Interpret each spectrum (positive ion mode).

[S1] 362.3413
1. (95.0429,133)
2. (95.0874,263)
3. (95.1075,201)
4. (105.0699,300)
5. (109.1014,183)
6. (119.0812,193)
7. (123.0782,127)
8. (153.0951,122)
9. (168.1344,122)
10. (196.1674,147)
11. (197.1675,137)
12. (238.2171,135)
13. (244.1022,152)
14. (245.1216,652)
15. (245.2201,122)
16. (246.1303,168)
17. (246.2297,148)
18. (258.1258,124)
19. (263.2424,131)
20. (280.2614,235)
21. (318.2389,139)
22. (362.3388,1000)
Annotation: C24H44NO+; most likely C24H43NO as [M+H]+. No structure assigned. Some main peaks are unassigned, so the spectrum may be mixed. Elutes at 7.1 min.

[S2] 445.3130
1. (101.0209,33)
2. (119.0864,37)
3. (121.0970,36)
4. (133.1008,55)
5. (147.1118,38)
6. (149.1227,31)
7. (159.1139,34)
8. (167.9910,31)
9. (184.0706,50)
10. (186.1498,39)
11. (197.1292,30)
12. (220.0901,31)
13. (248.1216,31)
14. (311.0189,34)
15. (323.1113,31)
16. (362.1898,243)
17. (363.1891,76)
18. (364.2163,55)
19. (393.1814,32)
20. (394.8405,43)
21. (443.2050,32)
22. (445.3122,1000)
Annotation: By mass alone: 147.1118 C6H15N2O2+, 119.0864 C9H11+. Elutes at 5.9 min.

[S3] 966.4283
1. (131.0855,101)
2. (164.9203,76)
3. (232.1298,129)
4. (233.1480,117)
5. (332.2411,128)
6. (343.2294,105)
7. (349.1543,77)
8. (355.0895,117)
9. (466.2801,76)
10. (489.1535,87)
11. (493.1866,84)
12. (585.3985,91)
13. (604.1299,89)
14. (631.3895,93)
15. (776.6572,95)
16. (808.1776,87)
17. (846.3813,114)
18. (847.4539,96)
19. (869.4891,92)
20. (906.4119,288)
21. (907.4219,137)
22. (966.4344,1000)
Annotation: Losses from the precursor: C2H4O2 to 906.4119. By mass alone: 131.0855 C10H11+. Elutes at 6.0 min.

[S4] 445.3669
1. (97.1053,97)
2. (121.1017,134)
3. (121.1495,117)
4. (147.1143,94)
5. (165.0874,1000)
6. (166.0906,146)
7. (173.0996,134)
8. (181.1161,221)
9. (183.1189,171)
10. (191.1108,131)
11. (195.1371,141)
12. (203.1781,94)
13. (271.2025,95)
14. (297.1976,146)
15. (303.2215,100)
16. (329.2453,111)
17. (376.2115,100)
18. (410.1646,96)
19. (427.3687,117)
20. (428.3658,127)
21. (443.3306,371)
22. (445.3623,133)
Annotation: Tentative composition C29H49O3+. Some main peaks are unassigned, so the spectrum may be mixed. Elutes at 6.8 min.

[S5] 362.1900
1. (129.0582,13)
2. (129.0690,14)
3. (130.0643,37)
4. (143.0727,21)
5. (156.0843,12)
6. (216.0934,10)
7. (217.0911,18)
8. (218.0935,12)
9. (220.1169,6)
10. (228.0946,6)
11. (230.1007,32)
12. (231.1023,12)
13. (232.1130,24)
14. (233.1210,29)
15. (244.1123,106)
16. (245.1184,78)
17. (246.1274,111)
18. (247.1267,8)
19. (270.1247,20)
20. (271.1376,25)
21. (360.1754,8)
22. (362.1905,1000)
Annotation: Tentative formulas, best first: C19H28N3O2S+ 0.11. Elutes at 6.0 min.

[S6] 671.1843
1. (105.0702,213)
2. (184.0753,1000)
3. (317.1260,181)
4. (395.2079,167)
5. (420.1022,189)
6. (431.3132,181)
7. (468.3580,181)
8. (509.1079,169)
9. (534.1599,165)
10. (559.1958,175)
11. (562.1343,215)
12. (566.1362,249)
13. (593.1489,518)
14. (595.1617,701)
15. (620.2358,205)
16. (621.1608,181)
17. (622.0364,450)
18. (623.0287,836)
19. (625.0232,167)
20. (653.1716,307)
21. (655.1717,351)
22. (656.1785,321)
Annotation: Losses from the precursor: H2O to 653.1716. By mass alone: 105.0702 C8H9+. Elutes at 6.7 min.

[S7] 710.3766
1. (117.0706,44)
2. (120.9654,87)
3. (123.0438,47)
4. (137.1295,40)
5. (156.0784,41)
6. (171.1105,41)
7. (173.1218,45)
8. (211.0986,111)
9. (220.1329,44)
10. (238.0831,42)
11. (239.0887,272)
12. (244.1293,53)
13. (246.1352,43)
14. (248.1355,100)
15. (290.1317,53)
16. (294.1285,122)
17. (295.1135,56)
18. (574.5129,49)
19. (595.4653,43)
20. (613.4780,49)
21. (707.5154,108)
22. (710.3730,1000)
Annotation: By mass alone: 117.0706 C9H9+. Elutes at 9.3 min.

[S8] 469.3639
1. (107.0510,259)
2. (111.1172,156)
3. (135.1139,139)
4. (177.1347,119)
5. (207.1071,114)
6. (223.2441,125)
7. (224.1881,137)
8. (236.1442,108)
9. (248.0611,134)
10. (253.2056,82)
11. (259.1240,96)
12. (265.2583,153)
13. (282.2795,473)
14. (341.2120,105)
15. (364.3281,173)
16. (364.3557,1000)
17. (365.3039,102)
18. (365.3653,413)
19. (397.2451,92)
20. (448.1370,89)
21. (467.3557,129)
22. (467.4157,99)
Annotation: Tentative formulas, best first: C26H49N2O5+ 0.15. By mass alone: 111.1172 C8H15+. Elutes at 9.2 min.

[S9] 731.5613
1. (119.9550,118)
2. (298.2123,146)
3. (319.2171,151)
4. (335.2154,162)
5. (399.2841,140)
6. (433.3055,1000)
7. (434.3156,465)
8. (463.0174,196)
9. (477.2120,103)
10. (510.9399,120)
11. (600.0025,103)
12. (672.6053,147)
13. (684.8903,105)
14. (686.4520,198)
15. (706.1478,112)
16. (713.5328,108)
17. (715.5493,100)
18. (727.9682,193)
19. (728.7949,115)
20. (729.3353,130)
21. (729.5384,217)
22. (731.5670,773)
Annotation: Tentative formulas, best first: C41H80O8P+ 0.11. Elutes at 11.0 min.

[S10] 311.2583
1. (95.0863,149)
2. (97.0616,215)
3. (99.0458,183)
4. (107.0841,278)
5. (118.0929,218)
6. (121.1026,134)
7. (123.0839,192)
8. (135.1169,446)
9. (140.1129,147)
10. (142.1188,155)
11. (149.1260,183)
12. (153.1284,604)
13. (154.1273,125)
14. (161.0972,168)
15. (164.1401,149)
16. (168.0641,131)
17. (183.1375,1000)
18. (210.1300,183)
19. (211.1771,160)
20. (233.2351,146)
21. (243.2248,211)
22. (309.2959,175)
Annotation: The ion is C19H35O3+. Some main peaks are unassigned, so the spectrum may be mixed. Elutes at 7.4 min.

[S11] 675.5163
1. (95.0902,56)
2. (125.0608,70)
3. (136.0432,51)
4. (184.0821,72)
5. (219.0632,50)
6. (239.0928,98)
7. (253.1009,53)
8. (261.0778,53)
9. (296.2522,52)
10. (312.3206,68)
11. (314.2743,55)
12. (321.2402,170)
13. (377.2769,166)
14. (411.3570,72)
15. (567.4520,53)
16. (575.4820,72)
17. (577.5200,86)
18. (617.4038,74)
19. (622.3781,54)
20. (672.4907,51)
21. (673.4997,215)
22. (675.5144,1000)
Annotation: Tentative formulas, best first: C36H71N2O9+ 0.08. By mass alone: 125.0608 C7H9O2+. Elutes at 8.6 min.

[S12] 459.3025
1. (107.0829,34)
2. (109.0996,35)
3. (147.1196,87)
4. (151.1515,39)
5. (159.0185,71)
6. (165.0898,60)
7. (174.1008,34)
8. (235.0520,923) <C12H12O3P+>
9. (236.0534,131)
10. (247.0471,36)
11. (256.2041,38)
12. (279.2259,36)
13. (291.1134,1000) <C16H20O3P+>
14. (292.1169,125)
15. (293.2177,36)
16. (313.1596,38)
17. (347.1758,963) <C20H28O3P+>
18. (348.1879,70)
19. (366.1979,41)
20. (401.3380,52)
21. (402.3062,36)
22. (403.2352,120)
Annotation: C28H44O3P+; most likely C28H43O3P as [M+H]+. No structure assigned. Elutes at 8.6 min.
Candidates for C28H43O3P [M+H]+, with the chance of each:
  bis(2,4-ditert-butylphenyl) hydrogen phosphite, CC(C)(C)c1ccc(OP(O)Oc2ccc(C(C)(C)C)cc2C(C)(C)C)c(C(C)(C)C)c1 0.49
  bis(3,5-ditert-butylphenyl) hydrogen phosphite, CC(C)(C)c1cc(OP(O)Oc2cc(C(C)(C)C)cc(C(C)(C)C)c2)cc(C(C)(C)C)c1 0.03
  bis(3,4-ditert-butylphenyl) hydrogen phosphite, CC(C)(C)c1ccc(OP(O)Oc2ccc(C(C)(C)C)c(C(C)(C)C)c2)cc1C(C)(C)C 0.03
  something else 0.45

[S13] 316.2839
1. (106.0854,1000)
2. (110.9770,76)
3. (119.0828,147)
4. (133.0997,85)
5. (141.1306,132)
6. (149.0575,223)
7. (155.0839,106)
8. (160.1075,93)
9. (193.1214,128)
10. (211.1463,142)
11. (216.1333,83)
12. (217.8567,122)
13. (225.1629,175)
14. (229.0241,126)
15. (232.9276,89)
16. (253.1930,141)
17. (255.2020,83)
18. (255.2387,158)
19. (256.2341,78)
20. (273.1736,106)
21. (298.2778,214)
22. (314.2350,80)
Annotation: Tentative composition C18H38NO3+. Some main peaks are unassigned, so the spectrum may be mixed. Elutes at 6.1 min.

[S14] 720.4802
1. (154.1257,24)
2. (171.1148,25)
3. (183.1127,22)
4. (184.0741,1000) <C5H15NO4P+>
5. (185.0740,31)
6. (199.0990,27)
7. (224.1366,27)
8. (251.1063,22)
9. (259.1703,24)
10. (271.1287,25)
11. (286.1888,32)
12. (336.2747,27)
13. (393.2333,47)
14. (434.2565,22)
15. (439.2870,30)
16. (551.3533,21)
17. (577.5110,39)
18. (608.2759,27)
19. (660.3717,37)
20. (661.3818,21)
21. (688.4503,102) <C36H67NO9P+>
22. (689.4540,38)
Annotation: Likely the lipid PS 31:1 (C37H70NO10P, [M+H]+). Elutes at 7.0 min.

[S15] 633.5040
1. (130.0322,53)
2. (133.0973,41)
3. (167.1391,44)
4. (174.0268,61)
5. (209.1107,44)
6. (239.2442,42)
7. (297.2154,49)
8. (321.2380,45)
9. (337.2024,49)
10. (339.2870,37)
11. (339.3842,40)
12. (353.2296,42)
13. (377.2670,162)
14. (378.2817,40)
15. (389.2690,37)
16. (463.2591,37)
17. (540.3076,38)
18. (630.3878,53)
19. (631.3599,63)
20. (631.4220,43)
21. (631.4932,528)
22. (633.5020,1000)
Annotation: Tentative formulas, best first: C34H69N2O8+ 0.10. Elutes at 9.6 min.

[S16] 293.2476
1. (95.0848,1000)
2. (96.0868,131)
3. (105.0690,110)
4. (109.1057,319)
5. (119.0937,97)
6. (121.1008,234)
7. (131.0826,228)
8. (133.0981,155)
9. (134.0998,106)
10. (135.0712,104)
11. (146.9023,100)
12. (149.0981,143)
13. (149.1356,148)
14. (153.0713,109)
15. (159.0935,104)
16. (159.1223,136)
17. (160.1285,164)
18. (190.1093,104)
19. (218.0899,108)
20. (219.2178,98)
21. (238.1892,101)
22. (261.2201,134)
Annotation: C19H33O2+; most likely C19H32O2 as [M+H]+. No structure assigned. Some main peaks are unassigned, so the spectrum may be mixed. Elutes at 6.9 min.

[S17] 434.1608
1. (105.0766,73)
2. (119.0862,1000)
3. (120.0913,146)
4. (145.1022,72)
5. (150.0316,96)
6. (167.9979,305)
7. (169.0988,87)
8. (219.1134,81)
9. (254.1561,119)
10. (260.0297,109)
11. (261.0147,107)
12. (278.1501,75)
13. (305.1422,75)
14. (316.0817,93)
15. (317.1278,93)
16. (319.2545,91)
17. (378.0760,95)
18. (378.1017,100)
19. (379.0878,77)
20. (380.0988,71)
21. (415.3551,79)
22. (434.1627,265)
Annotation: By mass alone: 145.1022 C11H13+, 119.0862 C9H11+. Elutes at 8.0 min.

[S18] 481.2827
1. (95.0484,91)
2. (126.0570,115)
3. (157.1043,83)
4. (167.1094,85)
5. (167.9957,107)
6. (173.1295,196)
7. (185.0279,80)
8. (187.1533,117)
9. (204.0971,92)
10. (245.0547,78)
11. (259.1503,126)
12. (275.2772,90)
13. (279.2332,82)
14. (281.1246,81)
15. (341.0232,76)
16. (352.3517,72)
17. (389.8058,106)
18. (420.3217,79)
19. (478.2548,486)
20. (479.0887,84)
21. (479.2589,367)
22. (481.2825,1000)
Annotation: The ion is C28H43NaO3P+. This ion alone may not settle the call. Elutes at 8.6 min.

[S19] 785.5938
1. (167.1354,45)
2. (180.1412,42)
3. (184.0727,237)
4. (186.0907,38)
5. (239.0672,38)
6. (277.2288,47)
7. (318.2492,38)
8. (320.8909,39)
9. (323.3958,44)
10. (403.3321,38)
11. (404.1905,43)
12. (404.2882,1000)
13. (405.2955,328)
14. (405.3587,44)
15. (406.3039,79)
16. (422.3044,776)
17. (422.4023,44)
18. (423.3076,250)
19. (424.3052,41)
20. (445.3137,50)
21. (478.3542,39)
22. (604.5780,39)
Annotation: The ion is C52H78N2NaO2+. This ion alone may not settle the call. Some main peaks are unassigned, so the spectrum may be mixed. Elutes at 7.6 min.

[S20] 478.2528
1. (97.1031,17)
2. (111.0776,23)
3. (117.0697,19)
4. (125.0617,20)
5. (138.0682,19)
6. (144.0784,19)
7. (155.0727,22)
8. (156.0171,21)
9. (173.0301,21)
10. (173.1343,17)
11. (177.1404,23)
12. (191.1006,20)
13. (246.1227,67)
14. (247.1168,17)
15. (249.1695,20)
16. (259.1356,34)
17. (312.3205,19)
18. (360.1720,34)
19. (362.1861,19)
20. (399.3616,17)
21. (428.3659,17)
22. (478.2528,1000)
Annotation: By mass alone: 117.0697 C9H9+. Elutes at 8.5 min.

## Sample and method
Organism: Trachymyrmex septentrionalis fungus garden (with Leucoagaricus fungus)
MS platform: maXis
Study design: Fungus gardens of the ant Trachymyrmex septentrionalis were collected from colonies at several sites and extracted with dichloromethane-methanol. The study is a survey of fungus garden chemistry by LC-MS/MS, with solvent blanks and standard mixes as controls.
Method: UPLC C18 reversed phase, maXis Q-TOF, ESI positive
Extract: dichloromethane-methanol 2:1
Setting: New York (colony collection site)
Latitude and longitude as deposited: 40.89 N, 72.82 W
Material: fungus garden
Health: healthy
Study: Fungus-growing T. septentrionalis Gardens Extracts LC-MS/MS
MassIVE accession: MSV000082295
